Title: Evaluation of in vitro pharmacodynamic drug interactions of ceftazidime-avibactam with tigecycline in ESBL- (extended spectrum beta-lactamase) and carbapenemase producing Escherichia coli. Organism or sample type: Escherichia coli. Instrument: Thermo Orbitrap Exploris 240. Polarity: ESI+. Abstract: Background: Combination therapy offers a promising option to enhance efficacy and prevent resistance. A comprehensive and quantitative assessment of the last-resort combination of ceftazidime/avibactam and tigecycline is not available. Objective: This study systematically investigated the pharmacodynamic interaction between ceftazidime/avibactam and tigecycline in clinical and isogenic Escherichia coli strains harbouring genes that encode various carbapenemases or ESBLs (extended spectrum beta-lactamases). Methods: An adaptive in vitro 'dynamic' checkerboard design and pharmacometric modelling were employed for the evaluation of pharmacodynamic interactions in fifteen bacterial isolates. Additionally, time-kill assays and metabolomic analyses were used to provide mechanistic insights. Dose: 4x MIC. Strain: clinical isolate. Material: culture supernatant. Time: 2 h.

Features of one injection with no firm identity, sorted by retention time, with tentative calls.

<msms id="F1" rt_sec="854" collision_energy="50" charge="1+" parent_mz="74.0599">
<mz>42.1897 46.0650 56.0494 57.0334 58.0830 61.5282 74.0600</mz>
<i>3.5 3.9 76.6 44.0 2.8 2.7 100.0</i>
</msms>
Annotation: Composition C3H8NO+; not identified further. Possibly formed in the source. Estimated probability 1.00.
Fragment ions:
  46.0650 C2H8N+
  56.0494 C3H6N+
  57.0334 C3H5O+
  74.0600 C3H8NO+ precursor

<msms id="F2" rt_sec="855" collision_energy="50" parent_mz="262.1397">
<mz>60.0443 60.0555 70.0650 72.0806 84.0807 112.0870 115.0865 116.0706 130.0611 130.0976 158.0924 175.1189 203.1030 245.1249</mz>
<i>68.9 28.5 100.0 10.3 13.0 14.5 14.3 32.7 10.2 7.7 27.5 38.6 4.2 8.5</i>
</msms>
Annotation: Ion C10H20N3O5+, likely [M+H]+ of C10H19N3O5; structure open. Class: Carboxylic acids and derivatives. Estimated probability 0.80. The spectrum may be mixed.
Fragment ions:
  60.0443 C2H6NO+
  70.0650 C4H8N+
  72.0806 C4H10N+
  84.0807 C5H10N+
  112.0870 C5H10N3+
  115.0865 C5H11N2O+
  116.0706 C5H10NO2+
  130.0611 C4H8N3O2+
  130.0976 C5H12N3O+
  158.0924 C6H12N3O2+
  203.1030 C8H15N2O4+

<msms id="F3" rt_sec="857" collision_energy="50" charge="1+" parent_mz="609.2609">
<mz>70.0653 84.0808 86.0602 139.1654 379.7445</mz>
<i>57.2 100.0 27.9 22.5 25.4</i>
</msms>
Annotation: Candidate ion formulas, none certain: C24H41N4O14+ (score 0.58, explains 70%). Top candidate: [M+H]+ of C24H40N4O14. If C24H41N4O14+: main product ions: 86.0602 C4H8NO+, 84.0808 C5H10N+, 70.0653 C4H8N+.

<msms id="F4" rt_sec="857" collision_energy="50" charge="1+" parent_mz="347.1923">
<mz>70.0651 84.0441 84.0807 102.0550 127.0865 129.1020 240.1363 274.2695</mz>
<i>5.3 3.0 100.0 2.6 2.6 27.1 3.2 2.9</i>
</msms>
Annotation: Ion C14H27N4O6+, likely [M+H]+ of C14H26N4O6; structure open. Estimated probability 0.99.
Structure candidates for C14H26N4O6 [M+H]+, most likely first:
  Lys-Glu-Ala, CC(NC(=O)C(CCC(=O)O)NC(=O)C(N)CCCCN)C(=O)O, p=0.27
  Glu-Lys-Ala, CC(NC(=O)C(CCCCN)NC(=O)C(N)CCC(=O)O)C(=O)O, p=0.06
  other, p=0.67
Fragment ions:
  70.0651 C4H8N+
  84.0807 C5H10N+
  129.1020 C6H13N2O+

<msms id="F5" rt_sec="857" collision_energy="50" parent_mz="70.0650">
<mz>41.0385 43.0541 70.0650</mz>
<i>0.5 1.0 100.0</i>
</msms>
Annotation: Composition C4H8N+; not identified further. Estimated probability 0.98.
Fragment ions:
  41.0385 C3H5+
  43.0541 C3H7+
  70.0650 C4H8N+ precursor

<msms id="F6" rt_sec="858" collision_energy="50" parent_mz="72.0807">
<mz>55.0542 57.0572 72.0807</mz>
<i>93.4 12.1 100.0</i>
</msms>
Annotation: Composition C4H10N+; not identified further. Possibly formed in the source. Estimated probability 1.00.
Fragment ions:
  55.0542 C4H7+
  72.0807 C4H10N+ precursor

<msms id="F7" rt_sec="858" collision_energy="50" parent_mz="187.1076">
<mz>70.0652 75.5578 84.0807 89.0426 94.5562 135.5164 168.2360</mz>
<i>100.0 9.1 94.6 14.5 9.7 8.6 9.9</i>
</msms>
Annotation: Ion C8H15N2O3+, likely [M+H]+ of C8H14N2O3; structure open. Estimated probability 0.78.
Fragment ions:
  70.0652 C4H8N+
  84.0807 C5H10N+

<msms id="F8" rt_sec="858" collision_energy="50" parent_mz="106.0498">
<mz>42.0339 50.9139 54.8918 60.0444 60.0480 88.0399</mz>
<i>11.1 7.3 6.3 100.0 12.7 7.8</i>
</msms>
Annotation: Likely SERINE, NC(CO)C(=O)O (C3H7NO3, [M+H]+). Class: Carboxylic acids and derivatives. Estimated probability 0.79.
Structure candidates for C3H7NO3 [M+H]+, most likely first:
  SERINE, NC(CO)C(=O)O, p=0.79
  other, p=0.21
Fragment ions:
  42.0339 C2H4N+
  60.0444 C2H6NO+
  88.0399 C3H6NO2+

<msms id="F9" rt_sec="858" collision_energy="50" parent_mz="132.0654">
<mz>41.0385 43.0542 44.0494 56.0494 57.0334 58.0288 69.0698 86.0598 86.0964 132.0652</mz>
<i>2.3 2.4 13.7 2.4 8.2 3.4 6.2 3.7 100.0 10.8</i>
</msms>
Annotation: Composition C5H10NO3+; not identified further. Some main peaks are unassigned, so the spectrum may be mixed. The spectrum may be mixed.

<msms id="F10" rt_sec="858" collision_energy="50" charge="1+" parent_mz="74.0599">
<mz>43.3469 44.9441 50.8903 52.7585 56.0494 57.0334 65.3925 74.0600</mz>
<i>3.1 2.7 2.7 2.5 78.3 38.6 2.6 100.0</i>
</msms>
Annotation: Composition C3H8NO+; not identified further. Possibly formed in the source. Estimated probability 1.00.
Fragment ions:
  56.0494 C3H6N+
  57.0334 C3H5O+
  74.0600 C3H8NO+ precursor

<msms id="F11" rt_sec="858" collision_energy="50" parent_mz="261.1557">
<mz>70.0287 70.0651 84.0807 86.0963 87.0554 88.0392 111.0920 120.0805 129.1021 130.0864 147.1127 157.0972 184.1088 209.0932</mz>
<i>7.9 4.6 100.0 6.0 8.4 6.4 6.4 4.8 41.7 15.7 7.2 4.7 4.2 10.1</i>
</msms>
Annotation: [M+H]+ of C10H20N4O4; a weak lead is Asparaginyl-Lysine, NCCCCC(NC(=O)C(N)CC(N)=O)C(=O)O or something close to it. Class: Carboxylic acids and derivatives. Estimated probability 0.66.
Structure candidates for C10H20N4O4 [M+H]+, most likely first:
  Asparaginyl-Lysine, NCCCCC(NC(=O)C(N)CC(N)=O)C(=O)O, p=0.66
  other, p=0.34
Fragment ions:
  70.0287 C3H4NO+
  70.0651 C4H8N+
  84.0807 C5H10N+
  86.0963 C5H12N+
  87.0554 C3H7N2O+
  88.0392 C3H6NO2+
  111.0920 C6H11N2+
  120.0805 C8H10N+
  129.1021 C6H13N2O+
  130.0864 C6H12NO2+
  147.1127 C6H15N2O2+
  157.0972 C7H13N2O2+
  184.1088 C8H14N3O2+

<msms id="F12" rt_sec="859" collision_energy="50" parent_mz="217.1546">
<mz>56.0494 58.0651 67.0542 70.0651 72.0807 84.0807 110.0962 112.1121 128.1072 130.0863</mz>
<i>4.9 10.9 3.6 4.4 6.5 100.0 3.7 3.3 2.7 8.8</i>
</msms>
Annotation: Tentatively N2-acetyl,N6,N6-dimethyllysine, CC(=O)NC(CCCCN(C)C)C(=O)O (C10H20N2O3, [M+H]+). Class: Carboxylic acids and derivatives. Estimated probability 0.67. The spectrum may be mixed.
Structure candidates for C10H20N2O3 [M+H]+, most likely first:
  N2-acetyl,N6,N6-dimethyllysine, CC(=O)NC(CCCCN(C)C)C(=O)O, p=0.67
  other, p=0.33
Fragment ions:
  56.0494 C3H6N+
  58.0651 C3H8N+
  70.0651 C4H8N+
  72.0807 C4H10N+
  84.0807 C5H10N+
  130.0863 C6H12NO2+

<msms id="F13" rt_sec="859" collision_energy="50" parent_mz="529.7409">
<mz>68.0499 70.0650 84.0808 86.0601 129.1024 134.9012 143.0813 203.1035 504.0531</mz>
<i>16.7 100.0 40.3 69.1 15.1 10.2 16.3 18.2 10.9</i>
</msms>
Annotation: Low-mass fragments fit 143.0813 C6H11N2O2+, 129.1024 C6H13N2O+, 86.0601 C4H8NO+, 84.0808 C5H10N+, 70.0650 C4H8N+, 68.0499 C4H6N+. Often a marker: 84.0808 (lysine or pipecolate immonium), 70.0650 (proline immonium); isomers are possible.

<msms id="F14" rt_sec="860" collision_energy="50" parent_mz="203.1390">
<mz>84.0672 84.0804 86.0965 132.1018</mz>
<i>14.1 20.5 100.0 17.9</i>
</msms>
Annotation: Ion C9H19N2O3+, likely [M+H]+ of C9H18N2O3; structure open. Class: Carboxylic acids and derivatives. Estimated probability 0.86.
Structure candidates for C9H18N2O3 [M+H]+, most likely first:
  Ala-Ile, CCC(C)C(NC(=O)C(C)N)C(=O)O, p=0.30
  Ala-Leu, CC(C)CC(NC(=O)C(C)N)C(=O)O, p=0.06
  Leu-ala, CC(C)CC(N)C(=O)NC(C)C(=O)O, p=0.03
  other, p=0.61
Fragment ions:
  84.0804 C5H10N+
  86.0965 C5H12N+
  132.1018 C6H14NO2+

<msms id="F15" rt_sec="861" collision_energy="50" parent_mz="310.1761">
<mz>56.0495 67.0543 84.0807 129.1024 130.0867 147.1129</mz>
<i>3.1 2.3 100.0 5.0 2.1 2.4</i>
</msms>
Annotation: [M+H]+ of C15H23N3O4; a weak lead is H-Lys-Tyr-OH, NCCCCC(N)C(=O)NC(Cc1ccc(O)cc1)C(=O)O or something close to it. Estimated probability 0.52.
Structure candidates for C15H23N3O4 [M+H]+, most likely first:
  H-Lys-Tyr-OH, NCCCCC(N)C(=O)NC(Cc1ccc(O)cc1)C(=O)O, p=0.29
  tyrosyllysine, NCCCCC(NC(=O)C(N)Cc1ccc(O)cc1)C(=O)O, p=0.07
  other, p=0.64
Fragment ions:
  84.0807 C5H10N+
  129.1024 C6H13N2O+

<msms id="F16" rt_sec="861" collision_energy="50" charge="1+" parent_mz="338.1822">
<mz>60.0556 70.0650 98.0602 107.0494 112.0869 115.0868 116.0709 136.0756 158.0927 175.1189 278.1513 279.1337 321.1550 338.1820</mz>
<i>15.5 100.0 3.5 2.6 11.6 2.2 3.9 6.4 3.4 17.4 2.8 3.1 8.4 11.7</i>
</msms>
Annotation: [M+H]+ of C15H23N5O4; a weak lead is Arginyltyrosine, N=C(N)NCCCC(N)C(=O)NC(Cc1ccc(O)cc1)C(=O)O or something close to it. Class: Carboxylic acids and derivatives. Estimated probability 0.51.
Structure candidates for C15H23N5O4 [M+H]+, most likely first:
  Arginyltyrosine, N=C(N)NCCCC(N)C(=O)NC(Cc1ccc(O)cc1)C(=O)O, p=0.13
  Kyotorphin, N=C(N)NCCCC(NC(=O)C(N)Cc1ccc(O)cc1)C(=O)O, p=0.10
  other, p=0.77
Fragment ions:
  70.0650 C4H8N+
  112.0869 C5H10N3+
  136.0756 C8H10NO+
  175.1189 C6H15N4O2+
  321.1550 C15H21N4O4+
  338.1820 C15H24N5O4+ precursor

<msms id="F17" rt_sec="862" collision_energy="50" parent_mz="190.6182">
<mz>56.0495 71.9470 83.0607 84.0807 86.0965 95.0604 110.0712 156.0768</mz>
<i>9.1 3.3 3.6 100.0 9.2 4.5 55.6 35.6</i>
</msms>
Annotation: Not annotated.

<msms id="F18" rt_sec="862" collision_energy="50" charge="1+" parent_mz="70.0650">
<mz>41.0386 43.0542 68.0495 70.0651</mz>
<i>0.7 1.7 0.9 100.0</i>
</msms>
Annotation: Composition C4H8N+; not identified further. Possibly formed in the source. Estimated probability 0.99.
Fragment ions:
  41.0386 C3H5+
  43.0542 C3H7+
  70.0651 C4H8N+ precursor

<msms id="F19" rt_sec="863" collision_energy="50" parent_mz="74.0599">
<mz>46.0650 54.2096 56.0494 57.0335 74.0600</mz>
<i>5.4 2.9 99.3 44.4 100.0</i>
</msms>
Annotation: Ion C3H8NO+, likely [M+H]+ of C3H7NO; structure open. Estimated probability 0.89.
Structure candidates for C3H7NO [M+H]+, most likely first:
  Aminoacetone, CC(=O)CN, p=0.39
  Propanamide, CCC(N)=O, p=0.09
  2-aminoprop-2-en-1-ol, C=C(N)CO, p=0.03
  other, p=0.49
Fragment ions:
  46.0650 C2H8N+
  56.0494 C3H6N+
  57.0335 C3H5O+
  74.0600 C3H8NO+ precursor

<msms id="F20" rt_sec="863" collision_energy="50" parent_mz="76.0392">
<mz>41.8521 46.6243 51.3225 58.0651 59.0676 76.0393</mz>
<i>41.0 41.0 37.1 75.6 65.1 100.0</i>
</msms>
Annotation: Best ion formula, uncertain: C2H6NO2+. Some main peaks are unassigned, so the spectrum may be mixed.

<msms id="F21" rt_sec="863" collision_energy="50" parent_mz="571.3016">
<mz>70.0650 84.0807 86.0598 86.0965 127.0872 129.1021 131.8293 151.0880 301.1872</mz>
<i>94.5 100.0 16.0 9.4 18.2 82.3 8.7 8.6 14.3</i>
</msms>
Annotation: Low-mass fragments fit 129.1021 C6H13N2O+, 86.0965 C5H12N+, 86.0598 C4H8NO+, 84.0807 C5H10N+, 70.0650 C4H8N+. Often a marker: 84.0807 (lysine or pipecolate immonium), 70.0650 (proline immonium); isomers are possible. The spectrum may be mixed.

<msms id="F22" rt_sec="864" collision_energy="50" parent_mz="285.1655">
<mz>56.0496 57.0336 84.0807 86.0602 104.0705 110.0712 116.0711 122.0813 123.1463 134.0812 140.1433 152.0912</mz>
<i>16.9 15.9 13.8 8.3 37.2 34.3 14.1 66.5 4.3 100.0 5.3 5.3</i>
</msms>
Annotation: Ion C10H25N2O7+, likely [M+H]+ of C10H24N2O7; structure open. Estimated probability 0.81.
Structure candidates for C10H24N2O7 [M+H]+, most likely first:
  OCC(CO)(CO)NCOCNC(CO)(CO)CO (in silico), p=0.13
  other, p=0.87
Fragment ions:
  56.0496 C3H6N+
  57.0336 C3H5O+
  84.0807 C5H10N+
  86.0602 C4H8NO+
  104.0705 C4H10NO2+
  116.0711 C5H10NO2+
  122.0813 C4H12NO3+
  134.0812 C5H12NO3+
  140.1433 C9H18N+
  152.0912 C5H14NO4+

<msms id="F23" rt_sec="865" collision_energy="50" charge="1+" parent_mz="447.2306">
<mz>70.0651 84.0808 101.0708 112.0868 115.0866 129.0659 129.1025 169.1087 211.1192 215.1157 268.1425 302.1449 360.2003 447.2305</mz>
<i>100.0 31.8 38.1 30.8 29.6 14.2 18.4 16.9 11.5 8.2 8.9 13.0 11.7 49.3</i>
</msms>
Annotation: Ion C16H31N8O7+, likely [M+H]+ of C16H30N8O7; structure open. Class: Polypeptides. Estimated probability 0.83.
Fragment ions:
  70.0651 C4H8N+
  84.0808 C5H10N+
  101.0708 C4H9N2O+
  112.0868 C5H10N3+
  115.0866 C5H11N2O+
  129.0659 C5H9N2O2+
  129.1025 C6H13N2O+
  169.1087 C7H13N4O+
  211.1192 C9H15N4O2+
  302.1449 C11H20N5O5+
  447.2305 C16H31N8O7+ precursor

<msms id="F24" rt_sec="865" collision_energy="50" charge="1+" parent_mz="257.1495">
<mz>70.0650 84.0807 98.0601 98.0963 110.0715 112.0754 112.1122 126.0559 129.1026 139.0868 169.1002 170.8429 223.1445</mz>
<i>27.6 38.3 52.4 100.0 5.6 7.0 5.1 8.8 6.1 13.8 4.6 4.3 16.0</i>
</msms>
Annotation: Ion C12H21N2O4+, likely [M+H]+ of C12H20N2O4; structure open. Estimated probability 0.74. The spectrum may be mixed.
Structure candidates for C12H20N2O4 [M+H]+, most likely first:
  CCC(C)C(NC(=O)CN1CCCC1=O)C(=O)O, p=0.10
  CC(C)CC(NC(=O)C1CCCN1C=O)C(=O)O (in silico), p=0.06
  CCC(C)C(NC(=O)C1CCCN1C=O)C(=O)O (in silico), p=0.05
  CC(C)CC(NC(=O)CN1CCCC1=O)C(=O)O, p=0.03
  other, p=0.76
Fragment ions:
  70.0650 C4H8N+
  84.0807 C5H10N+
  98.0601 C5H8NO+
  98.0963 C6H12N+
  112.0754 C6H10NO+
  112.1122 C7H14N+
  126.0559 C6H8NO2+
  129.1026 C6H13N2O+
  139.0868 C7H11N2O+

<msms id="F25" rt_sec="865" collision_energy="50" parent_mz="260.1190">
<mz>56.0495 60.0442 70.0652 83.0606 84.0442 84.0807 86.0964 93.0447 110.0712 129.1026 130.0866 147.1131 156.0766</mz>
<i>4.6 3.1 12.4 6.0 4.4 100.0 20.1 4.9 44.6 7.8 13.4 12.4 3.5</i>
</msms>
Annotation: Low-mass fragments fit 147.1131 C6H15N2O2+, 129.1026 C6H13N2O+, 110.0712 C5H8N3+, 83.0606 C4H7N2+, 70.0652 C4H8N+. Often a marker: 110.0712 (histidine immonium); isomers are possible. The spectrum may be mixed.

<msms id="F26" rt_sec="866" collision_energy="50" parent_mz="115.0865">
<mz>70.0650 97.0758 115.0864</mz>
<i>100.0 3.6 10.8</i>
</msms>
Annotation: Composition C5H11N2O+; not identified further. Class: Carboxylic acids and derivatives. Estimated probability 1.00.
Structure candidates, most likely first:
  3-aminopiperidin-2-one, NC1CCCNC1=O as [M+H]+, p=0.27
  Ornithine, NCCCC(N)C(=O)O as [M+H-H2O]+, p=0.27
  prolinamide, NC(=O)C1CCCN1 as [M+H]+, p=0.07
  other, p=0.39
Fragment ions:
  70.0650 C4H8N+
  115.0864 C5H11N2O+ precursor

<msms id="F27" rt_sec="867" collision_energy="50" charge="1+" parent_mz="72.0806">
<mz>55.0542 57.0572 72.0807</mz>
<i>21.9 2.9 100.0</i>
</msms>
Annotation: Composition C4H10N+; not identified further. Possibly formed in the source. Estimated probability 1.00.
Fragment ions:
  55.0542 C4H7+
  72.0807 C4H10N+ precursor

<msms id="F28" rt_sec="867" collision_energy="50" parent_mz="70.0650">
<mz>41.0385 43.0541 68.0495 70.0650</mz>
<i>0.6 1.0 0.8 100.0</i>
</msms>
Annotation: Composition C4H8N+; not identified further. Possibly formed in the source. Estimated probability 0.99.
Fragment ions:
  41.0385 C3H5+
  43.0541 C3H7+
  70.0650 C4H8N+ precursor

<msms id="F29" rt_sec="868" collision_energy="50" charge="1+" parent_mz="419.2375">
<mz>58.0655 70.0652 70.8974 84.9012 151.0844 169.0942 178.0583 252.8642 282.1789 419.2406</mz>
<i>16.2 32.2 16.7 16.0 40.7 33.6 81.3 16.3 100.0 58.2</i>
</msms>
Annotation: Low-mass fragments fit 70.0652 C4H8N+, 58.0655 C3H8N+. Often a marker: 70.0652 (proline immonium); isomers are possible.
